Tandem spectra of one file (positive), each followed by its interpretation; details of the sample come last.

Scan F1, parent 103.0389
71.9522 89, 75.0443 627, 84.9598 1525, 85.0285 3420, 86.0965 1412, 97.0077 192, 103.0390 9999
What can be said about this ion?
Precursor loses H2O to 85.0285, CO to 75.0443. Small ions: 85.0285 C4H5O2+, 75.0443 C3H7O2+. RT = 0.6 min

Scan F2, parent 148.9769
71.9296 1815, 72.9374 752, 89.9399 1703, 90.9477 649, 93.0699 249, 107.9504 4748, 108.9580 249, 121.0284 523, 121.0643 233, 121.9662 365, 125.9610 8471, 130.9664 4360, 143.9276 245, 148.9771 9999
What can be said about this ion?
Reads as iron adduct ion (FeC2H7NO3+). Confidence 0.97. RT = 0.6 min

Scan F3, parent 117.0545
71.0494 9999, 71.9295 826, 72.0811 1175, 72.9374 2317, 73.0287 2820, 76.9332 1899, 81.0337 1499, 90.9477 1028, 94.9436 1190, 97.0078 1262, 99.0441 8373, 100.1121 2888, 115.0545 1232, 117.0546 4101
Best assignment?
Precursor loses H2O to 99.0441, 2 H2O to 81.0337, CH2O2 to 71.0494. Main product ions: 99.0441 C5H7O2+, 73.0287 C3H5O2+, 71.0494 C4H7O+. Likely formula C5H8O3 ([M+H]+, ion C5H9O3+). Confidence 0.73. RT = 0.6 min

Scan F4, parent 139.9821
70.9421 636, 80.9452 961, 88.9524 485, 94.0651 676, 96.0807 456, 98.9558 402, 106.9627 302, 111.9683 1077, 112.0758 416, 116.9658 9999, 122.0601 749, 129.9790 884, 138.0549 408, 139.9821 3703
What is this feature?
Likely inorganic or metal-containing ion. Confidence 0.80. RT = 0.6 min

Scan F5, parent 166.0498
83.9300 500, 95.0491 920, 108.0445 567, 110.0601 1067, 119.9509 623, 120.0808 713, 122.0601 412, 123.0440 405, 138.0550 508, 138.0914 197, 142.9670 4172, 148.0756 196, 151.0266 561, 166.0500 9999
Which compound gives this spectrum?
Precursor loses CO to 138.0550. Main product ions: 138.0550 C7H8NO2+, 123.0440 C7H7O2+, 122.0601 C7H8NO+, 110.0601 C6H8NO+, 108.0445 C6H6NO+, 95.0491 C6H7O+. Likely formula C8H7NO3 ([M+H]+, ion C8H8NO3+). RT = 0.6 min

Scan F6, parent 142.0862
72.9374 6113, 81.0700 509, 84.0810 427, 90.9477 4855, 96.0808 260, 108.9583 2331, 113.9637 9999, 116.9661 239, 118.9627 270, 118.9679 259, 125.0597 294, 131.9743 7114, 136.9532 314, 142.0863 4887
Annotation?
Peaks explained: 84.0810 C5H10N+, 81.0700 C6H9+. Tentative composition C7H12NO2+. Some main peaks are unassigned, so the spectrum may be mixed. RT = 0.6 min

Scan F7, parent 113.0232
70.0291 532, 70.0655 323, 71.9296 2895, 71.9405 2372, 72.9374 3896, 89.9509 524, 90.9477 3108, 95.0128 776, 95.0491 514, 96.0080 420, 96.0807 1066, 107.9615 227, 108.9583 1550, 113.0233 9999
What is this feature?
Precursor loses H2O to 95.0128. Likely formula C5H4O3 ([M+H]+, ion C5H5O3+). Some main peaks are unassigned, so the spectrum may be mixed. RT = 0.6 min

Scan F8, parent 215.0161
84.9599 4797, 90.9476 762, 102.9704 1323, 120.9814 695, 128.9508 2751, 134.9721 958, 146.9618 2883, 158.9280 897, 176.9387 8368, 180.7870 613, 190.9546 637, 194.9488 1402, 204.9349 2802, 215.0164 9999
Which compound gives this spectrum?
Likely inorganic or metal-containing ion. Confidence 0.80. RT = 0.6 min

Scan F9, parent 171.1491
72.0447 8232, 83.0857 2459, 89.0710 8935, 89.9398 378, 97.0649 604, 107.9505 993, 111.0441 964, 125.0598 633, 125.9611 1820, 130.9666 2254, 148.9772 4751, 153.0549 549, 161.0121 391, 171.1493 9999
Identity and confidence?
Tentatively 3-Cyclohexyl-1,1-dimethylurea, CN(C)C(=O)NC1CCCCC1 (C9H18N2O, [M+H]+). This scan alone may not settle the call. Confidence 0.51. RT = 0.6 min.
Ranked candidates for C9H18N2O [M+H]+: 3-Cyclohexyl-1,1-dimethylurea, CN(C)C(=O)NC1CCCCC1 51% | not listed 49%

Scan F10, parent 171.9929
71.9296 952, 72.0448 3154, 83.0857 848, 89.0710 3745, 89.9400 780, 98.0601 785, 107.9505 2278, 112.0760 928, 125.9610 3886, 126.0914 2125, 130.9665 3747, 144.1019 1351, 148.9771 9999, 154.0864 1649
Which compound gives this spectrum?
Reads as iron adduct ion (FeC4H8N2O2+). Confidence 0.90. RT = 0.6 min

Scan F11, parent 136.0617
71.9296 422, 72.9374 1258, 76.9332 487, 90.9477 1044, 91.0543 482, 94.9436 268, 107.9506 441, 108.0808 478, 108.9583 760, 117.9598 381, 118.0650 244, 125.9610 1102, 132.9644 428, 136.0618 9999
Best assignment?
Tentative composition C5H6N5+. RT = 0.6 min

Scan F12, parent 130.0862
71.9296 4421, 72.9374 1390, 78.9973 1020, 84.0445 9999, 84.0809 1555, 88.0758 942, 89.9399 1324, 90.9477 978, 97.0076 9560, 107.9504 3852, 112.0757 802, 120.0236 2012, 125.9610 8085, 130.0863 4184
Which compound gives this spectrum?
Precursor loses CH2O2 to 84.0809, C2H6O to 84.0445. Peaks explained: 84.0809 C5H10N+, 84.0445 C4H6NO+. Likely formula C6H11NO2 ([M+H]+, ion C6H12NO2+). Some main peaks are unassigned, so the spectrum may be mixed. RT = 0.7 min

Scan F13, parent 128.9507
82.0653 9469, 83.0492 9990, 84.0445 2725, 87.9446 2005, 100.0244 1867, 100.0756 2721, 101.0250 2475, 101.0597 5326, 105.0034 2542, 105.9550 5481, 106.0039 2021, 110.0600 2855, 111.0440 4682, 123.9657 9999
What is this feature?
No confident match or formula. RT = 0.7 min

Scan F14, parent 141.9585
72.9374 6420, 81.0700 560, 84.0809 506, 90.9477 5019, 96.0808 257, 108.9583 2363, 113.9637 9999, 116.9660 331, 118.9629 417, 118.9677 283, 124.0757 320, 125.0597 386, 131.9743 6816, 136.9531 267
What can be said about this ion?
Likely inorganic or metal-containing ion. Confidence 0.80. RT = 0.7 min

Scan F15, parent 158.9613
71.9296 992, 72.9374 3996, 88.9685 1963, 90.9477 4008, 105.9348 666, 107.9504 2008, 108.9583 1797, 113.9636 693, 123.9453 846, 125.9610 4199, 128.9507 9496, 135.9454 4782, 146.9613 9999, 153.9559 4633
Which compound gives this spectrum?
Likely inorganic or metal-containing ion. Confidence 0.80. RT = 0.7 min

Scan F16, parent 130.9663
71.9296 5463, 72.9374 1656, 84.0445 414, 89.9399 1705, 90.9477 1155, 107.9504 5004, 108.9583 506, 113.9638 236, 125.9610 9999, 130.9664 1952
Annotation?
Likely inorganic or metal-containing ion. Confidence 0.80. RT = 0.7 min

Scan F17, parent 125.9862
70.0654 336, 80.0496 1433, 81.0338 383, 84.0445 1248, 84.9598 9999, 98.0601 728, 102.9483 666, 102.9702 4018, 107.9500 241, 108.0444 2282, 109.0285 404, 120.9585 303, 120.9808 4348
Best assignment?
Reads as calcium adduct ion (CaC3H4NO2+). Confidence 0.65. RT = 0.7 min

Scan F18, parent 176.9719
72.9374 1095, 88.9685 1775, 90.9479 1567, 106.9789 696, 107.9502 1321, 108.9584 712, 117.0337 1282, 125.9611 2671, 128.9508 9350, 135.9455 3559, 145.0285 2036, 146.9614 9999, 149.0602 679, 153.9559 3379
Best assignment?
Reads as iron adduct ion (FeC4H6N2ONa+). Confidence 0.93. RT = 0.7 min

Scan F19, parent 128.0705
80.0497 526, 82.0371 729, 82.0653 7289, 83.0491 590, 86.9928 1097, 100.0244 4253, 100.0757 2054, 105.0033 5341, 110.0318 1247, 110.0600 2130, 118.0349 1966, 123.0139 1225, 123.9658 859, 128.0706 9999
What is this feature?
Precursor loses H2O to 110.0600, CO to 100.0757, CH2O2 to 82.0653. Main product ions: 110.0600 C6H8NO+, 100.0757 C5H10NO+, 82.0653 C5H8N+. Composition C6H10NO2+; not identified further. RT = 0.8 min

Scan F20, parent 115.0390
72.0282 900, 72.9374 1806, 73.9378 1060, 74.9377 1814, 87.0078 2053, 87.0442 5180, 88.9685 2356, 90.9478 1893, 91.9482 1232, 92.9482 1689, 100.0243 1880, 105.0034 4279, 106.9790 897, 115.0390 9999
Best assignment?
Precursor loses CO to 87.0442, C2H4 to 87.0078. Small ions: 87.0442 C4H7O2+, 87.0078 C3H3O3+. RT = 0.8 min

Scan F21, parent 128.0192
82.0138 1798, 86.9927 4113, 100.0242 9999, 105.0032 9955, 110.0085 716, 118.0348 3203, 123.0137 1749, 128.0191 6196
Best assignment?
Reads as magnesium adduct ion (MgC3H6NO3+). Confidence 0.73. RT = 0.8 min

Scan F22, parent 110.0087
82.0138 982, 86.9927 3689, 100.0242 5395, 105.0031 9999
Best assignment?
Reads as magnesium adduct ion (MgC3H4NO2+). Confidence 0.96. RT = 0.8 min

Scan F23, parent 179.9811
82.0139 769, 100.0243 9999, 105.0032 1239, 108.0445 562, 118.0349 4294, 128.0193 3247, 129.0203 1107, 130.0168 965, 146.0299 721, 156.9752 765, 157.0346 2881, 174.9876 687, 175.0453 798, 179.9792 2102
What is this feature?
Precursor loses SO3 to 100.0243. RT = 0.8 min

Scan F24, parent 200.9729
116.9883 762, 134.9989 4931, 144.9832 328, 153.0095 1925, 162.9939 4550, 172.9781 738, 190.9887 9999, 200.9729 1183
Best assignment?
Reads as calcium adduct ion (CaC8H3NO3+). Confidence 0.88. RT = 0.8 min

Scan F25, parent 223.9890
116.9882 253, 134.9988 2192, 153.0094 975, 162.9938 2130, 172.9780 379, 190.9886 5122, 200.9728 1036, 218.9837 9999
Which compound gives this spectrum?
Likely metal adduct ion. Confidence 0.58. RT = 0.8 min

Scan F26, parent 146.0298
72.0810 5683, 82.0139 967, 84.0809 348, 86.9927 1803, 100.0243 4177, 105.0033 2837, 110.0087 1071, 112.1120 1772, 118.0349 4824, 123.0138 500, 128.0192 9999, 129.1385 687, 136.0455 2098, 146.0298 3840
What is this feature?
Reads as magnesium adduct ion (MgC3H8NO4+). Confidence 0.55. RT = 0.8 min

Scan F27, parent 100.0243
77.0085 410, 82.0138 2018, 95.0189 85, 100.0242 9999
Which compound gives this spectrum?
Reads as magnesium adduct ion (MgC2H6NO2+). Confidence 0.55. RT = 0.8 min

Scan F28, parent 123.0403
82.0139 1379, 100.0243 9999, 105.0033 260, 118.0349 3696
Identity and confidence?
Reads as magnesium adduct ion (MgC4H7N2O+). Confidence 0.89. RT = 0.8 min

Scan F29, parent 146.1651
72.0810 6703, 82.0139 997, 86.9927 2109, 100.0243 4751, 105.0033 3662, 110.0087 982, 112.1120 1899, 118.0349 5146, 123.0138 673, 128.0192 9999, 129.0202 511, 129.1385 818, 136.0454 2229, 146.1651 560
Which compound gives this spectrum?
Fragment formulas: 129.1385 C7H17N2+, 72.0810 C4H10N+. [M+H]+ of C7H19N3, probably spermidine, NCCCCNCCCN. Some main peaks are unassigned, so the spectrum may be mixed. RT = 0.8 min

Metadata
Sample origin: Solanum lycopersicum
Mass spectrometer: Q Exactive
Method: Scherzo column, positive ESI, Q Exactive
Time: 24h
Extract: methanol-water (1:1)
Material: Seedling
Title: Tomato Endophyte Positive Mode
MassIVE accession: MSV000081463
